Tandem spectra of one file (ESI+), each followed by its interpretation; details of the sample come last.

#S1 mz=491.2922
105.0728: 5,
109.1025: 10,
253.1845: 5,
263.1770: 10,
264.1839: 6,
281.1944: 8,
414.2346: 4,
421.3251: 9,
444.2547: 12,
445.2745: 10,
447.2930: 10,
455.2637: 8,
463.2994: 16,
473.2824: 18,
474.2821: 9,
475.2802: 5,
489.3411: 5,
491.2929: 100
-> Precursor loses H2O to 473.2824. Tentative formulas, best first: C27H43N2O4S+ (score 0.10, explains 67%). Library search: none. Elutes at 1580 s.

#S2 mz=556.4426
105.0698: 6 <C8H9+>,
133.0865: 14 <C6H13O3+>,
283.1752: 6 <C12H27O7+>,
371.2290: 100 <C16H35O9+>,
372.2315: 16,
537.2910: 5,
539.4294: 8
-> C28H62NO9+; most likely C28H58O9 as [M+NH4]+. No structure assigned. Likely class: Organooxygen compounds. Elutes at 1594 s.
Chance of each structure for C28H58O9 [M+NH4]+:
Octaethylene glycol monododecyl ether, CCCCCCCCCCCCOCCOCCOCCOCCOCCOCCOCCOCCO 0.47
CC(C)CC(C)CC(CC(C)C)OCCOCCOCCOCCOCCOCCOCCOCCO 0.09
none of these 0.44

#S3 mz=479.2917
97.0738: 4 <C5H9N2+>,
105.0690: 4 <C8H9+>,
109.0981: 6,
122.0599: 4 <C7H8NO+>,
263.1812: 7,
279.1766: 6,
281.1894: 16 <C20H25O+>,
282.1928: 4,
305.1870: 8,
323.2000: 7 <C22H27O2+>,
426.2465: 7,
433.2726: 4,
443.2669: 14 <C29H35N2O2+ (2 H2O lost)>,
444.2664: 9,
445.2601: 4,
461.2809: 35 <C29H37N2O3+ (H2O lost)>,
462.2769: 14,
479.2899: 100 <C29H39N2O4+ precursor>
-> C29H39N2O4+; most likely C29H38N2O4 as [M+H]+. No structure assigned. A better scan would help confirm this. Elutes at 1609 s.
Chance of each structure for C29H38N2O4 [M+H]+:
Ikarugamycin, CCC1C(C)CC2C1C=CC1C3CC=CC(=O)NCCCC4NC(=O)C(=C(O)C=CC3CC12)C4=O 0.27
pactamide C, CCC1CC2CC3C=CC=CC(=O)NCCCC4NC(=O)C(=C4O)C(=O)C=CC=CCC3C2C1C 0.03
none of these 0.70

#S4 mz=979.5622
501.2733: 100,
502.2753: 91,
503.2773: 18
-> Best ion formula, uncertain: C58H76N4NaO8+. Another ion of the same compound would help confirm this. Elutes at 1610 s.

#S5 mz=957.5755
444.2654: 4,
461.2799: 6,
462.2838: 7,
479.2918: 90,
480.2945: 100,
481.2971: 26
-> C58H77N4O8+; most likely C29H38N2O4 as [2M+H]+. No structure assigned. Another ion of the same compound would help confirm this. Elutes at 1627 s.

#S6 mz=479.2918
97.0735: 9,
105.0713: 6,
109.1009: 21 <C8H13+>,
122.0593: 8 <C7H8NO+>,
129.0682: 6 <C10H9+>,
139.0871: 8 <C7H11N2O+>,
140.0711: 5 <C7H10NO2+>,
263.1799: 7 <C20H23+>,
279.1783: 6,
281.1916: 16 <C20H25O+>,
305.1878: 7,
323.1995: 6 <C22H27O2+>,
433.2826: 5 <C28H37N2O2+ (CH2O2 lost)>,
443.2700: 18 <C29H35N2O2+ (2 H2O lost)>,
444.2626: 11,
461.2794: 49 <C29H37N2O3+ (H2O lost)>,
462.2809: 16,
479.2911: 100 <C29H39N2O4+ precursor>
-> C29H39N2O4+; most likely C29H38N2O4 as [M+H]+. No structure assigned. Elutes at 1629 s.
Chance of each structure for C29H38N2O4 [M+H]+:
Ikarugamycin, CCC1C(C)CC2C1C=CC1C3CC=CC(=O)NCCCC4NC(=O)C(=C(O)C=CC3CC12)C4=O 0.21
pactamide C, CCC1CC2CC3C=CC=CC(=O)NCCCC4NC(=O)C(=C4O)C(=O)C=CC=CCC3C2C1C 0.04
none of these 0.75

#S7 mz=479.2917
97.0722: 8,
105.0686: 8 <C8H9+>,
109.1004: 22 <C8H13+>,
122.0588: 10 <C7H8NO+>,
129.0686: 6 <C10H9+>,
139.0877: 7,
140.0709: 6 <C7H10NO2+>,
263.1811: 7 <C20H23+>,
279.1763: 8,
281.1893: 16 <C20H25O+>,
305.1882: 7 <C22H25O+>,
323.2037: 6,
426.2490: 6,
443.2693: 18 <C29H35N2O2+ (2 H2O lost)>,
444.2628: 12,
461.2816: 47 <C29H37N2O3+ (H2O lost)>,
462.2815: 15,
479.2914: 100 <C29H39N2O4+ precursor>
-> C29H39N2O4+; most likely C29H38N2O4 as [M+H]+. No structure assigned. Elutes at 1632 s.
Chance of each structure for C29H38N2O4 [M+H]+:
Ikarugamycin, CCC1C(C)CC2C1C=CC1C3CC=CC(=O)NCCCC4NC(=O)C(=C(O)C=CC3CC12)C4=O 0.21
pactamide C, CCC1CC2CC3C=CC=CC(=O)NCCCC4NC(=O)C(=C4O)C(=O)C=CC=CCC3C2C1C 0.04
none of these 0.75

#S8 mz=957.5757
139.0874: 5 <C7H11N2O+>,
281.1911: 4 <C20H25O+>,
461.2803: 6,
462.2827: 8,
479.2917: 93,
480.2953: 100,
481.2969: 27
-> C58H77N4O8+; most likely C29H38N2O4 as [2M+H]+. No structure assigned. Another ion of the same compound would help confirm this. Elutes at 1632 s.

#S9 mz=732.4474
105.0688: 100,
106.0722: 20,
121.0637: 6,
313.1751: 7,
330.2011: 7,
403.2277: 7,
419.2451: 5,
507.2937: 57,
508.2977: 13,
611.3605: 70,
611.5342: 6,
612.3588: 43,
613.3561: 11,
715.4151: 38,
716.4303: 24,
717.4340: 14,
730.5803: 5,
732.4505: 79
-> Precursor loses NH3 to 715.4151. Tentative formulas, best first: C44H62NO8+ (score 0.14, explains 89%). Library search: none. Elutes at 1635 s.

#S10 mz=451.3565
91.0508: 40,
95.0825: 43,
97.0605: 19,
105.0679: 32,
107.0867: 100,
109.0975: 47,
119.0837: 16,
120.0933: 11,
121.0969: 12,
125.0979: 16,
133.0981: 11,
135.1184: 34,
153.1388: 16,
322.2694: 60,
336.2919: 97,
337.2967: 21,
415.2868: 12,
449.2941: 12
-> Low-mass fragments fit 153.1388 C9H17N2+, 107.0867 C8H11+. No confident formula. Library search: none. Elutes at 1639 s.

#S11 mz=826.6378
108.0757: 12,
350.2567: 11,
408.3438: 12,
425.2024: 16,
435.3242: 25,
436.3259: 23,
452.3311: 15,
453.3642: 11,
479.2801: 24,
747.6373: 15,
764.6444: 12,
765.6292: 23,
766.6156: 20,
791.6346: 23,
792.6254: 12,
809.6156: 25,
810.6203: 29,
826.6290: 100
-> Precursor loses C2H4O2 to 766.6156. No confident formula. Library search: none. Elutes at 1640 s.

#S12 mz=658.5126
371.2398: 4,
459.2819: 100 <C20H43O11+>,
460.2842: 25,
461.2835: 6,
523.2505: 4,
641.4821: 7 <C33H69O11+ (NH3 lost)>,
658.5098: 79 <C33H72NO11+ precursor>
-> C33H72NO11+; most likely C33H68O11 as [M+NH4]+. No structure assigned. Likely class: Organooxygen compounds. A better scan would help confirm this. Elutes at 1688 s.
Chance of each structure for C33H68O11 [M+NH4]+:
C13-Alcohol-10-ethoxylate, CCCCCCCCCCCCCOCCOCCOCCOCCOCCOCCOCCOCCOCCOCCO 0.28
CC(C)CCCCCCCCCCOCCOCCOCCOCCOCCOCCOCCOCCOCCOCCO 0.04
none of these 0.68

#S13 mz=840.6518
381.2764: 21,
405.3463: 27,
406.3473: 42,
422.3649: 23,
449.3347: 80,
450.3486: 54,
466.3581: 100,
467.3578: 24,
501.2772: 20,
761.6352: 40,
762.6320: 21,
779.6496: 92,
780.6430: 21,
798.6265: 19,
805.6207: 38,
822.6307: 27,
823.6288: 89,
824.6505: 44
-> Precursor loses H2O to 822.6307. No confident formula. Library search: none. Elutes at 1699 s.

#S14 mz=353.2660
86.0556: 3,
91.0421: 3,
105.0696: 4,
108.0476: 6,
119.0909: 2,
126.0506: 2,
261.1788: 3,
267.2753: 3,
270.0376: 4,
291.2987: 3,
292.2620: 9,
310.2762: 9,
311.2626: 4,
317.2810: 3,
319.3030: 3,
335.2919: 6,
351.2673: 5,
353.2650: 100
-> Low-mass fragments fit 105.0696 C8H9+. No confident formula. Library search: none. Elutes at 1764 s.

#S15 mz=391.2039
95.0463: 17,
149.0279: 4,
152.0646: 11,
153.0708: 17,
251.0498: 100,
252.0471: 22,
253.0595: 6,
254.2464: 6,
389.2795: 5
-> Composition C22H32O4P+; not identified further. A better scan would help confirm this. Much of the strong signal is not assigned to this ion. Elutes at 1779 s.

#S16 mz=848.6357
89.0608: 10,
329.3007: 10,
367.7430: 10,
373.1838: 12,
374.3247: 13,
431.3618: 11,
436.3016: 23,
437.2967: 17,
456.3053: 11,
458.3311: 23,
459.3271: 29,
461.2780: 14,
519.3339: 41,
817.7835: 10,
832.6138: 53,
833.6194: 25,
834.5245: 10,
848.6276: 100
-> Low-mass fragments fit 89.0608 C4H9O2+. Possible markers: 89.0608 (polyethylene glycol unit). No confident formula. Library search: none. Elutes at 1782 s.

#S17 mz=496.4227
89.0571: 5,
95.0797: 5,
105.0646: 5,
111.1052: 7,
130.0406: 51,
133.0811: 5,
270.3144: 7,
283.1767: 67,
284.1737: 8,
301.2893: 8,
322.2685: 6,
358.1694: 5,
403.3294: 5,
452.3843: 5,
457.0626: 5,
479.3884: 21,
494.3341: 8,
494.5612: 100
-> Best ion formula, uncertain: C26H58NO7+. The call may need more than this one scan. Elutes at 1791 s.

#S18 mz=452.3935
133.0838: 16,
285.2815: 11,
329.3072: 6,
391.3424: 7 <C22H47O5+ (C2H7NO lost)>,
435.3665: 100 <C24H51O6+ (NH3 lost)>,
436.3712: 20,
437.3736: 5
-> [M+NH4]+ of C24H50O6; a weak lead is CCCCCCCCCCCCCCOCCOCCOCCOCCOCCO or something close to it. Elutes at 1839 s.
Chance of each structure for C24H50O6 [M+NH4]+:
CCCCCCCCCCCCCCOCCOCCOCCOCCOCCO 0.64
none of these 0.36

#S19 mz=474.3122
250.0615: 5,
306.1229: 7 <C16H21NO3P+>,
336.2916: 6,
362.1889: 89 <C20H29NO3P+>,
363.1878: 21,
418.2483: 100 <C24H37NO3P+ (C4H8 lost)>,
419.2525: 25,
474.3130: 29 <C28H45NO3P+ precursor>
-> Best ion formula, uncertain: C28H45NO3P+. Elutes at 1850 s.
Chance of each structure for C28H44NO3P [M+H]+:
CC(C)(C)c1ccc(OP(N)(=O)Oc2ccc(C(C)(C)C)cc2C(C)(C)C)c(C(C)(C)C)c1 (in silico) 0.13
none of these 0.87

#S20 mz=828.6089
309.2796: 100 <C20H37O2+>,
310.2807: 60,
311.2829: 8,
811.5745: 14 <C42H83O14+ (NH3 lost)>,
812.5801: 24,
813.5840: 6,
828.6019: 62 <C42H86NO14+ precursor>
-> [M+NH4]+ of C42H82O14; a weak lead is CCCCCCCCC=CCCCCCCCC(=O)OCCOCCOCCOCCOCCOCCOCCOCCOCCOCCOCCOCCO or something close to it. Elutes at 1870 s.
Chance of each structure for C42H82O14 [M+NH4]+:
CCCCCCCCC=CCCCCCCCC(=O)OCCOCCOCCOCCOCCOCCOCCOCCOCCOCCOCCOCCO 0.50
CCCCCCCCC=CCCCCCCCC(=O)C(O)COCCOCCOCCOCCOCCOCCOCCOCCOCCOCCOCCO 0.05
none of these 0.45

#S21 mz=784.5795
309.2777: 100 <C20H37O2+>,
310.2788: 29,
767.5441: 17 <C40H79O13+ (NH3 lost)>,
768.5550: 11,
769.5646: 4,
784.5756: 64 <C40H82NO13+ precursor>
-> C40H82NO13+; most likely C40H78O13 as [M+NH4]+. No structure assigned. Elutes at 1875 s.
Chance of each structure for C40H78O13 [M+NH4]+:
CCCCCCCCC=CCCCCCCCC(=O)OCCOCCOCCOCCOCCOCCOCCOCCOCCOCCOCCO (in silico) 0.20
none of these 0.80

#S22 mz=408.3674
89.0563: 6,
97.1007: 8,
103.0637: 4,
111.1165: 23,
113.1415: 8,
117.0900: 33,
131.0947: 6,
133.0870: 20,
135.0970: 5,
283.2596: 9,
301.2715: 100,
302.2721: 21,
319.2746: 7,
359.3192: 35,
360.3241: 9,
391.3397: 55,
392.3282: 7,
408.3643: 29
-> C22H50NO5+; most likely C22H46O5 as [M+NH4]+. No structure assigned. Elutes at 1883 s.

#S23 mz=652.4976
309.2787: 100 <C20H37O2+>,
310.2802: 23,
635.4706: 19 <C34H67O10+ (NH3 lost)>,
636.4716: 9,
652.4972: 23 <C34H70NO10+ precursor>
-> [M+NH4]+ of C34H66O10; a weak lead is CCCCCCCCC=CCCCCCCCC(=O)OCCOCCOCCOCCOCCOCCOCCOCCO or something close to it. Likely class: Fatty Acyls. Elutes at 1890 s.
Chance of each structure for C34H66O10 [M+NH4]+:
CCCCCCCCC=CCCCCCCCC(=O)OCCOCCOCCOCCOCCOCCOCCOCCO 0.61
none of these 0.39

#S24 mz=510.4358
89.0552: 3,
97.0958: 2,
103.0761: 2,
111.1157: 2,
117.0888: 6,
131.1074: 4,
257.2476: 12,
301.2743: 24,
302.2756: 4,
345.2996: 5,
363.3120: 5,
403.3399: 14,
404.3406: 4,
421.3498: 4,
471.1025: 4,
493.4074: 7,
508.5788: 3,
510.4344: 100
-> C27H60NO7+; most likely C27H56O7 as [M+NH4]+. No structure assigned. Elutes at 1918 s.

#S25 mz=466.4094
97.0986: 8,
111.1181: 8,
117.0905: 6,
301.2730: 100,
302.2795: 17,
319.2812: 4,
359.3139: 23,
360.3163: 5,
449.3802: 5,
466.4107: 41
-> C25H56NO6+; most likely C25H52O6 as [M+NH4]+. No structure assigned. Much of the strong signal is not assigned to this ion. Elutes at 1934 s.

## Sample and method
Source: Bacillus subtilis
Instrument: micrOTOF-Q II
Run details: method: C18 reverse phase, ESI positive, micrOTOF-Q II; extract: ethyl acetate; insecticidal activity class: C; medium: A1 liquid medium; material: bacterial culture extract
Title: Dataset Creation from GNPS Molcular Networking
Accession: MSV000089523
